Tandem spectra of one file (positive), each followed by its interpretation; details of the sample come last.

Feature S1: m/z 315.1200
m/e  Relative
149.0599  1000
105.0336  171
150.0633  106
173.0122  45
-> Best ion formula, uncertain: C18H19O5+. A better scan would help confirm this. (p = 0.64). Retention time: 27 s.
Candidates for C18H18O5 [M+H]+, with the chance of each: Diethylene glycol dibenzoate, O=C(OCCOCCOC(=O)c1ccccc1)c1ccccc1: 0.27 | not listed: 0.73
Annotated peaks: m/z 105.0336 C7H5O+ | m/z 149.0599 C9H9O2+

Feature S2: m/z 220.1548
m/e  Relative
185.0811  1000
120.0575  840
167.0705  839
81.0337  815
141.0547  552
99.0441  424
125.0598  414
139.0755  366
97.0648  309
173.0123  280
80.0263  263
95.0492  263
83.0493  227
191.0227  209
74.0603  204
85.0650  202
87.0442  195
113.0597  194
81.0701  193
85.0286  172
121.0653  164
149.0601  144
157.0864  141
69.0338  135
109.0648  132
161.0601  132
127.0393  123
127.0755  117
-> By mass alone: 87.0442 C4H7O2+, 74.0603 C3H8NO+. Formula: undetermined. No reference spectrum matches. Retention time: 28 s.

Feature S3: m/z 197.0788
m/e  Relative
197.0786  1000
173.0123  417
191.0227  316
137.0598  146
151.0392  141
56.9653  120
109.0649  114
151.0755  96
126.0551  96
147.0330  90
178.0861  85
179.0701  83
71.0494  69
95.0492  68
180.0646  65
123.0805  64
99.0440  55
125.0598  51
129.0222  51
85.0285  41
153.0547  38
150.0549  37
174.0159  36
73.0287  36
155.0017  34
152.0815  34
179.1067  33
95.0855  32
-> By mass alone: 95.0855 C7H11+, 85.0285 C4H5O2+, 73.0287 C3H5O2+. Formula: undetermined. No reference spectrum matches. Retention time: 28 s.

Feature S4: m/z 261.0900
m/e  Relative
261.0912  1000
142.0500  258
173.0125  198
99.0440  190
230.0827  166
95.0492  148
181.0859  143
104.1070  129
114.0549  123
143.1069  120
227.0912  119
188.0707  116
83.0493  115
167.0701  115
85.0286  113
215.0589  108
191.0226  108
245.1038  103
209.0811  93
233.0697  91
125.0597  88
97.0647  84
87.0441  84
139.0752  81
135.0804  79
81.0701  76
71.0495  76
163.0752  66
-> By mass alone: 142.0500 C6H8NO3+, 114.0549 C5H8NO2+, 104.1070 C5H14NO+, 87.0441 C4H7O2+, 85.0286 C4H5O2+, 81.0701 C6H9+. Possible markers: 104.1070 (choline). Formula: undetermined. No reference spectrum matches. Retention time: 29 s.

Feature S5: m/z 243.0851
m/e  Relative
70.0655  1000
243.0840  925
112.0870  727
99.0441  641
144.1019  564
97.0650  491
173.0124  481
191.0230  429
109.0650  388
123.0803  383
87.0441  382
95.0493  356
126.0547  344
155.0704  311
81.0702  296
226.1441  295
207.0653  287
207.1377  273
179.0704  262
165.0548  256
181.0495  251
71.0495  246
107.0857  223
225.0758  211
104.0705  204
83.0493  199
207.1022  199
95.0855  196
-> Precursor loses H2O to 225.0758, 2 H2O to 207.0653, CH2O2 + H2O to 179.0704. By mass alone: 107.0857 C8H11+, 104.0705 C4H10NO2+, 95.0855 C7H11+, 87.0441 C4H7O2+, 81.0702 C6H9+, 70.0655 C4H8N+. Possible markers: 70.0655 (proline immonium). Formula: undetermined. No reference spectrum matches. Retention time: 29 s.

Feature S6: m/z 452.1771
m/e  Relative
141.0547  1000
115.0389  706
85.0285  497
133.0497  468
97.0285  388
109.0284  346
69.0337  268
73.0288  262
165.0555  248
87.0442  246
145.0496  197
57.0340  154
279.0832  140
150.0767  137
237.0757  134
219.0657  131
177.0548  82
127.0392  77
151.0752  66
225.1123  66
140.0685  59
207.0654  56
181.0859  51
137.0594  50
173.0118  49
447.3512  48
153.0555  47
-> [M+NH4]+ of C18H26O12; a weak lead is COc1cc(OC2OC(COC3OCC(O)(CO)C3O)C(O)C(O)C2O)ccc1O or something close to it. (p = 0.52). Retention time: 29 s.
Candidates for C18H26O12 [M+NH4]+, with the chance of each: COc1cc(OC2OC(COC3OCC(O)(CO)C3O)C(O)C(O)C2O)ccc1O: 0.32 | COc1cc(OC2OC(CO)C(O)C(O)C2OC2OCC(O)(CO)C2O)ccc1O: 0.05 | not listed: 0.63
Annotated peaks: m/z 57.0340 C3H5O+ | m/z 69.0337 C4H5O+ | m/z 73.0288 C3H5O2+ | m/z 85.0285 C4H5O2+ | m/z 87.0442 C4H7O2+ | m/z 97.0285 C5H5O2+ | m/z 109.0284 C6H5O2+ | m/z 115.0389 C5H7O3+ | m/z 127.0392 C6H7O3+ | m/z 133.0497 C5H9O4+ | m/z 137.0594 C8H9O2+ | m/z 141.0547 C7H9O3+ | m/z 145.0496 C6H9O4+ | m/z 150.0767 C5H12NO4+ | m/z 151.0752 C9H11O2+ | m/z 153.0555 C8H9O3+ | m/z 165.0555 C9H9O3+ | m/z 177.0548 C10H9O3+ | m/z 181.0859 C10H13O3+ | m/z 207.0654 C11H11O4+ | m/z 219.0657 C12H11O4+ | m/z 225.1123 C12H17O4+ | m/z 237.0757 C12H13O5+

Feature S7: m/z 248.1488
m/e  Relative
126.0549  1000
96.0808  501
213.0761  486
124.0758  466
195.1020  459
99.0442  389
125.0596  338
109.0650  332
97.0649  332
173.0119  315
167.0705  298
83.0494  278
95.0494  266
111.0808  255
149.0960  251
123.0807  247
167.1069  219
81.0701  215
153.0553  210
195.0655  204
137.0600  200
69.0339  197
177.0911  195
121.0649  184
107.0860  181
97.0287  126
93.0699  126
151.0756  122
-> Probably CAR 4:0;O, C11H21NO5, as [M+H]+. A better scan would help confirm this. (p = 0.71). Retention time: 30 s.
Annotated peaks: m/z 69.0339 C4H5O+ | m/z 81.0701 C6H9+ | m/z 83.0494 C5H7O+ | m/z 93.0699 C7H9+ | m/z 95.0494 C6H7O+ | m/z 96.0808 C6H10N+ | m/z 97.0287 C5H5O2+ | m/z 97.0649 C6H9O+ | m/z 99.0442 C5H7O2+ | m/z 107.0860 C8H11+ | m/z 109.0650 C7H9O+ | m/z 111.0808 C7H11O+ | m/z 121.0649 C8H9O+ | m/z 124.0758 C7H10NO+ | m/z 125.0596 C7H9O2+ | m/z 126.0549 C6H8NO2+ | m/z 137.0600 C8H9O2+ | m/z 151.0756 C9H11O2+ | m/z 153.0553 C8H9O3+ | m/z 167.0705 C9H11O3+ | m/z 167.1069 C10H15O2+ | m/z 177.0911 C11H13O2+ | m/z 195.1020 C11H15O3+

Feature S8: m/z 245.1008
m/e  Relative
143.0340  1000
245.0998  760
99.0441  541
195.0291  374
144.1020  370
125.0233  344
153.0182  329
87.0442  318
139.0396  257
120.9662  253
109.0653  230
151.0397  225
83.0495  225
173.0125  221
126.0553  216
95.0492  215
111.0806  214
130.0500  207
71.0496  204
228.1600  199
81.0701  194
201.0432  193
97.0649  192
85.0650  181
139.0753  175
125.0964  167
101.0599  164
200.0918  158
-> Likely formula C9H18O6 ([M+Na]+, ion C9H18NaO6+). A better scan would help confirm this. (p = 0.71). Retention time: 30 s.
Annotated peaks: m/z 71.0496 C4H7O+ | m/z 81.0701 C6H9+ | m/z 83.0495 C5H7O+ | m/z 85.0650 C5H9O+ | m/z 87.0442 C4H7O2+ | m/z 95.0492 C6H7O+ | m/z 97.0649 C6H9O+ | m/z 99.0441 C5H7O2+ | m/z 101.0599 C5H9O2+ | m/z 109.0653 C7H9O+ | m/z 111.0806 C7H11O+ | m/z 125.0233 C6H5O3+ | m/z 139.0396 C7H7O3+ | m/z 139.0753 C8H11O2+ | m/z 143.0340 C6H7O4+ | m/z 245.0998 precursor

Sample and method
Organism or sample type: Homo sapiens
Instrument: Q Exactive
Extract: ethanol-water (9:1)
Material: oral cavity swab
Time: day 3
Method: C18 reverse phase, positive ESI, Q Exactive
Tags: SEED, untargeted metabolomics, fecal
